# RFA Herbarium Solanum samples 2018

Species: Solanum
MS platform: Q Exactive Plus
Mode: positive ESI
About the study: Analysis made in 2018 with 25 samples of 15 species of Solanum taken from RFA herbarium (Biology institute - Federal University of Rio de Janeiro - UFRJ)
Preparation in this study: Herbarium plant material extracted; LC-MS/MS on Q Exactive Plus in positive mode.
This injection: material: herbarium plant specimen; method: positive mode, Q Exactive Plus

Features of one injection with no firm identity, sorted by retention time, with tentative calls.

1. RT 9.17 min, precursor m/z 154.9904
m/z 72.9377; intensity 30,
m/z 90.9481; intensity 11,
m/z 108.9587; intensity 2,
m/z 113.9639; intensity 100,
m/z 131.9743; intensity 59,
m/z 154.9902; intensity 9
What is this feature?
Likely inorganic or metal-containing ion. Confidence 0.80.

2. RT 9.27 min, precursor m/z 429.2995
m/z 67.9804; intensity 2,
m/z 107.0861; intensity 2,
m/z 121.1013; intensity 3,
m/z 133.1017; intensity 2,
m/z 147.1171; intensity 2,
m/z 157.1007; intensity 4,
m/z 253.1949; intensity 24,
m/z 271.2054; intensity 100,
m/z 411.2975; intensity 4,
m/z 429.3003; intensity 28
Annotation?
Likely formula C27H40O4 ([M+H]+, ion C27H41O4+). Confidence 0.84.
Peak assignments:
253.1949 C19H25+
271.2054 C19H27O+
429.3003 precursor

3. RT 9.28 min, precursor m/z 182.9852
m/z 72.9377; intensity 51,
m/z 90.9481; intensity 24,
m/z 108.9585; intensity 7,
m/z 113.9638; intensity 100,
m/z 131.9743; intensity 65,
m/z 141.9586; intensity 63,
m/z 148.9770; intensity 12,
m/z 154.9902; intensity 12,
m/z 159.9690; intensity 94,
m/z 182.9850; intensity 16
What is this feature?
Likely inorganic or metal-containing ion. Confidence 0.80.

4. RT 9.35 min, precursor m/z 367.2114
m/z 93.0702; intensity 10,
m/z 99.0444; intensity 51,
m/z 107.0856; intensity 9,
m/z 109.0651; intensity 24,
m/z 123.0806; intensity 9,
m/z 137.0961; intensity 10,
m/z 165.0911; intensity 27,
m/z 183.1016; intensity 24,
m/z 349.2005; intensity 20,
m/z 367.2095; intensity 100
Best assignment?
Tentative composition C20H31O6+. The call may need more than this one scan. Confidence 0.74.
Peak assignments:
93.0702 C7H9+
99.0444 C5H7O2+
107.0856 C8H11+
109.0651 C7H9O+
123.0806 C8H11O+
137.0961 C9H13O+
165.0911 C10H13O2+
183.1016 C10H15O3+
349.2005 C20H29O5+ (H2O lost)
367.2095 precursor

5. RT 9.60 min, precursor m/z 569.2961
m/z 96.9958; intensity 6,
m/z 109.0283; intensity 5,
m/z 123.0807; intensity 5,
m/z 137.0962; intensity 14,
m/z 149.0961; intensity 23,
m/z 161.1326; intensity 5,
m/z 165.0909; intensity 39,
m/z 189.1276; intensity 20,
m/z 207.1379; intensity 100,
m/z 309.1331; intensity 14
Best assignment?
Formula candidates: C29H45O11+ (score 0.87, explains 79%). Assuming C29H45O11+: peaks explained: 309.1331 C16H21O6+, 207.1379 C13H19O2+, 189.1276 C13H17O+, 165.0909 C10H13O2+, 161.1326 C12H17+, 149.0961 C10H13O+, 137.0962 C9H13O+, 123.0807 C8H11O+, 109.0283 C6H5O2+. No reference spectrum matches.

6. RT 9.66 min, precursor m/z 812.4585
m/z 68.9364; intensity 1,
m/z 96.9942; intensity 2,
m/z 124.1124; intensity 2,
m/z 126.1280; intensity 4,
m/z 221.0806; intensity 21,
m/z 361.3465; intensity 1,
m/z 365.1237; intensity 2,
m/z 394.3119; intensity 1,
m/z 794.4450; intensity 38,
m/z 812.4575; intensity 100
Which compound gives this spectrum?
Fragments with one fitting formula: 126.1280 C8H16N+, 124.1124 C8H14N+. No confident formula. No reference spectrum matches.

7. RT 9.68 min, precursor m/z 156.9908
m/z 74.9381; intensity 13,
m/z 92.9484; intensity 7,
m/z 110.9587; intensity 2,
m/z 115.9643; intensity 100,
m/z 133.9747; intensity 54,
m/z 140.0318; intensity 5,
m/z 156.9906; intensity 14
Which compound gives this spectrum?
Likely inorganic or metal-containing ion. Confidence 0.80.

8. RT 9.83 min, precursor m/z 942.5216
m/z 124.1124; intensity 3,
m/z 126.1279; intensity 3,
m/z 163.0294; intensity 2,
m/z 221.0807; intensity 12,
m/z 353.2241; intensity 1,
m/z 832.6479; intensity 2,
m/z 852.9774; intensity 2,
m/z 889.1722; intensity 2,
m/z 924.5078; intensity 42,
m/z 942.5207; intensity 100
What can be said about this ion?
Fragments with one fitting formula: 126.1279 C8H16N+, 124.1124 C8H14N+. No confident formula. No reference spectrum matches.
